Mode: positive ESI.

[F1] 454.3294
104.1074|100 C5H14NO+, 454.3289|26 precursor, 184.0725|12 C5H15NO4P+, 86.0971|6 C5H12N+, 124.9994|4 C2H6O4P+
Call: Likely the lipid LPC O-14:0 (C22H48NO6P, [M+H]+). Estimated probability 0.80.

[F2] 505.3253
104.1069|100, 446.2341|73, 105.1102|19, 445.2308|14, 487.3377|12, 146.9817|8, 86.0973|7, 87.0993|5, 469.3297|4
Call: Low-mass fragments fit 104.1069 C5H14NO+, 86.0973 C5H12N+. Possible markers: 104.1069 (choline). No confident formula. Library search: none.

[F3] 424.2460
424.2454|100 precursor, 310.1762|34 C18H25NNaO2+, 133.0845|25, 89.0595|15, 71.0863|14 C5H11+, 179.1026|10 C9H16NaO2+, 161.1328|10 C12H17+, 57.0715|8, 123.1157|8 C9H15+, 85.0302|7, 239.1466|7, 308.1275|7, 69.0690|7 C5H9+, 43.0181|7 C2H3O+, 95.0846|7 C7H11+, 97.0639|6 C6H9O+, 177.0167|6, 279.0864|6, 121.0931|6, 281.2114|6 C17H29O3+, 117.0912|5 C6H13O2+, 155.1015|5
Call: Ion C24H35NNaO4+, likely [M+Na]+ of C24H35NO4; structure open. Another ion of the same compound would help confirm this. Estimated probability 0.87.

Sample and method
Species: Homo sapiens
Acquired on: 6545 Q-TOF LC/MS
Data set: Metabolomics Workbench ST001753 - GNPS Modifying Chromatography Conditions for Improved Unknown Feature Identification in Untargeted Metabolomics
